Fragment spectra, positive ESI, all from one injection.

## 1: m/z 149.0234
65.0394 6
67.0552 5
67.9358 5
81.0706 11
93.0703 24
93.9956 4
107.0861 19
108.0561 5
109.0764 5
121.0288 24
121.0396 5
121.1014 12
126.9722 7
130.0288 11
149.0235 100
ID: Best ion formula, uncertain: C8H5O3+. It comes off at 8.0 min.

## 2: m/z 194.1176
58.0660 20 C3H8N+ (C8H8O2 lost)
58.8930 2
107.0497 2
111.9689 4
129.9796 2
134.1309 2
135.0443 60 C8H7O2+ (C3H9N lost)
138.0663 2
148.0396 2
194.1178 100 precursor
ID: Tentatively (4-carboxyphenyl)methyl-trimethylazanium, C[N+](C)(C)Cc1ccc(C(=O)O)cc1 (C11H16NO2, [M]+). It comes off at 8.0 min.
Possible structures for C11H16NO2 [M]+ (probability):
- (4-carboxyphenyl)methyl-trimethylazanium, C[N+](C)(C)Cc1ccc(C(=O)O)cc1 (58%)
- (3-carboxyphenyl)methyl-trimethylazanium, C[N+](C)(C)Cc1cccc(C(=O)O)c1 (6%)
- not listed (36%)

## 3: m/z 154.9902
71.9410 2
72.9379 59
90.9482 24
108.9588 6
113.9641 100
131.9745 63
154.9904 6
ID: Likely inorganic or metal-containing ion. It comes off at 8.0 min.

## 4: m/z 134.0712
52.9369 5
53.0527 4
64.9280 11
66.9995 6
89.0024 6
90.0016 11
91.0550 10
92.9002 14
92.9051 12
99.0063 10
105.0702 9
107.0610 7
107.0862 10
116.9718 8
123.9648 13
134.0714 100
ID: Ion formula C7H8N3+; adduct and structure open. A better scan would help confirm this. It comes off at 8.1 min.

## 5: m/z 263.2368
57.0707 23 C4H9+
67.0550 30 C5H7+ (C13H24O lost)
69.0705 8 C5H9+ (C13H22O lost)
71.0863 11 C5H11+ (C13H20O lost)
79.0549 10 C6H7+ (C12H24O lost)
81.0705 41 C6H9+ (C12H22O lost)
83.0861 12 C6H11+ (C12H20O lost)
85.0656 7 C5H9O+ (C13H22 lost)
91.0547 10 C7H7+ (C11H24O lost)
93.0705 8 C7H9+ (C11H22O lost)
95.0860 50 C7H11+ (C11H20O lost)
105.0705 11 C8H9+ (C10H22O lost)
107.0862 14 C8H11+ (C10H20O lost)
109.1016 39 C8H13+ (C10H18O lost)
119.0858 16 C9H11+ (C9H20O lost)
121.1016 22 C9H13+ (C9H18O lost)
123.1171 24 C9H15+ (C9H16O lost)
133.1016 26 C10H13+ (C8H18O lost)
135.1169 9 C10H15+ (C8H16O lost)
137.1325 8 C10H17+ (C8H14O lost)
141.1279 14 C9H17O+ (C9H14 lost)
147.1170 18 C11H15+ (C7H16O lost)
149.1329 10 C11H17+ (C7H14O lost)
161.1330 11 C12H17+ (C6H14O lost)
163.1483 8 C12H19+ (C6H12O lost)
175.1481 12 C13H19+ (C5H12O lost)
245.2270 55 C18H29+ (H2O lost)
263.2372 100 precursor
ID: Ion formula C18H31O+; adduct and structure open. Class: Fatty Acyls. It comes off at 8.1 min.

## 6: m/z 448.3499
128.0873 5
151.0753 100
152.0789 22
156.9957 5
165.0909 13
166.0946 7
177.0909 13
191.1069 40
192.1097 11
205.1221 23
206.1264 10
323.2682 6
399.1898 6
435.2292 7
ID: Likely formula C28H46O4 ([M+H]+, ion C28H47O4+). Class: Prenol lipids. What was isolated is the M+1 isotope of that ion. It comes off at 8.2 min.

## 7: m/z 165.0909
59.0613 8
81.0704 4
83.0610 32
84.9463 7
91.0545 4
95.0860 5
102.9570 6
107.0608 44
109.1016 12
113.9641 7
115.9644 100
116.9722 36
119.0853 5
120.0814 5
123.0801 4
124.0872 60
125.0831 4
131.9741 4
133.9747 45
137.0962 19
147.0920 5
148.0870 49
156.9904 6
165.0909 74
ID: Best ion formula, uncertain: C10H13O2+. Some main peaks are unassigned, so the spectrum may be mixed. It comes off at 8.2 min.

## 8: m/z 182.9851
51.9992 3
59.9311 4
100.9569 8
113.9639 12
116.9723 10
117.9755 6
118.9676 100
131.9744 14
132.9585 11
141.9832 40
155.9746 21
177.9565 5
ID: Likely inorganic or metal-containing ion. It comes off at 8.2 min.

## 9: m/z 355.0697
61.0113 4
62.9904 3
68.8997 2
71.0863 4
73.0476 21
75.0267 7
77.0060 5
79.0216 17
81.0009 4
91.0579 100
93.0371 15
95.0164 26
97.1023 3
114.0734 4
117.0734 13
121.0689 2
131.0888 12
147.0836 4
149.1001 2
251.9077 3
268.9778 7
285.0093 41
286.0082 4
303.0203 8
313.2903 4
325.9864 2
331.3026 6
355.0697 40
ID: Likely siloxane background ion. A better scan would help confirm this. It comes off at 8.2 min.

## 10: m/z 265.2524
55.0551 22 C4H7+
57.0707 21 C4H9+
67.0550 19 C5H7+ (C13H26O lost)
69.0706 36 C5H9+ (C13H24O lost)
71.0500 8 C4H7O+ (C14H26 lost)
81.0707 36 C6H9+ (C12H24O lost)
83.0861 36 C6H11+ (C12H22O lost)
85.0653 9 C5H9O+ (C13H24 lost)
85.1018 8 C6H13+ (C12H20O lost)
93.0703 10 C7H9+ (C11H24O lost)
95.0861 48 C7H11+ (C11H22O lost)
97.0650 9 C6H9O+ (C12H24 lost)
97.1015 38 C7H13+ (C11H20O lost)
107.0860 13 C8H11+ (C10H22O lost)
109.1015 34 C8H13+ (C10H20O lost)
111.1172 18 C8H15+ (C10H18O lost)
121.1009 29 C9H13+ (C9H20O lost)
123.1170 9 C9H15+ (C9H18O lost)
128.9538 7
135.1170 27 C10H15+ (C8H18O lost)
137.1330 7 C10H17+ (C8H16O lost)
139.1115 6 C9H15O+ (C9H18 lost)
149.1328 23 C11H17+ (C7H16O lost)
163.1484 16 C12H19+ (C6H14O lost)
203.0773 7
204.1444 6
247.2422 39 C18H31+ (H2O lost)
265.2526 100 precursor
ID: Likely formula C18H34O2 ([M+H-H2O]+, ion C18H33O+). Class: Fatty Acyls. It comes off at 8.4 min.

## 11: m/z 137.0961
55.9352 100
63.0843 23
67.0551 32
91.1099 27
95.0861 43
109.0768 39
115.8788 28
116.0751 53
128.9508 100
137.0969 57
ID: Best ion formula, uncertain: C9H13O+. It comes off at 8.4 min.

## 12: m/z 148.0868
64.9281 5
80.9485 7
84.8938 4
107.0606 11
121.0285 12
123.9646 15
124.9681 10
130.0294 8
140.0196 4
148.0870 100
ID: Best ion formula, uncertain: C8H10N3+. It comes off at 8.5 min.

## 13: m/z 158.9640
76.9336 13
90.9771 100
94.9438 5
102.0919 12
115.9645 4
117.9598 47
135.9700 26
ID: Likely inorganic or metal-containing ion. It comes off at 8.5 min.

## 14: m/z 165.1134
59.0613 12 C2H7N2+ (C6H6N2 lost)
67.0549 5 C5H7+ (C3H6N4 lost)
72.9380 4
81.0706 3
82.0662 4
83.0610 31 C4H7N2+ (C4H6N2 lost)
84.9464 4
102.9568 5
107.0608 35 C6H7N2+ (C2H6N2 lost)
109.1017 13
111.9930 4
115.9644 100
116.9721 35
119.0858 5
123.0811 4
124.0871 76 C6H10N3+ (C2H3N lost)
125.0825 7 C5H9N4+ (C3H4 lost)
131.9743 5
133.9748 43
137.0961 18
148.0870 56 C8H10N3+ (NH3 lost)
165.1133 52 precursor
ID: Best ion formula, uncertain: C8H13N4+. It comes off at 8.5 min.

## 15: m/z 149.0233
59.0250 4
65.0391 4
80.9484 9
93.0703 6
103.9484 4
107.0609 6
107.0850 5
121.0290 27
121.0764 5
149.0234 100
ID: Ion formula C8H5O3+; adduct and structure open. It comes off at 8.5 min.

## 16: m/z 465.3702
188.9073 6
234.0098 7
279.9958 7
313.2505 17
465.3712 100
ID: Likely formula C30H50O2 ([M+Na]+, ion C30H50NaO2+). It comes off at 8.5 min.

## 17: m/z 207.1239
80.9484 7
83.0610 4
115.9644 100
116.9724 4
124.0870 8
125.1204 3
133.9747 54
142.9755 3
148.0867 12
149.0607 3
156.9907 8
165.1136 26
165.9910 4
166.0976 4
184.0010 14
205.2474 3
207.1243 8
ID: Ion formula C10H15N4O+; adduct and structure open. A better scan would help confirm this. Some main peaks are unassigned, so the spectrum may be mixed. It comes off at 8.5 min.

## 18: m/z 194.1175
58.0659 17 C3H8N+ (C8H8O2 lost)
107.0491 3 C7H7O+ (C4H9NO lost)
135.0441 56 C8H7O2+ (C3H9N lost)
194.1175 100 precursor
ID: Tentatively (4-carboxyphenyl)methyl-trimethylazanium, C[N+](C)(C)Cc1ccc(C(=O)O)cc1 (C11H16NO2, [M]+). It comes off at 8.5 min.
Possible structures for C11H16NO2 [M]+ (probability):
- (4-carboxyphenyl)methyl-trimethylazanium, C[N+](C)(C)Cc1ccc(C(=O)O)cc1 (58%)
- (3-carboxyphenyl)methyl-trimethylazanium, C[N+](C)(C)Cc1cccc(C(=O)O)c1 (6%)
- not listed (36%)

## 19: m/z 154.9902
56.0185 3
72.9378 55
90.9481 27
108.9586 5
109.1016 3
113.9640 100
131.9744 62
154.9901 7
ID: Likely inorganic or metal-containing ion. It comes off at 8.6 min.

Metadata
Organism or sample type: Rattus norvegicus
Instrument: Q Exactive
Sample metadata: method: C18 reverse phase, positive mode, Q Exactive; extract: methanol-water methanol-water (1:1); latitude and longitude as deposited: 42.06 N, 87.67 W; sleep: sleep deprivation; material: feces; time: time point 3; strain: Sprague Dawley; treatment: control diet
Data set: ONR Primary - Stool and Plasma
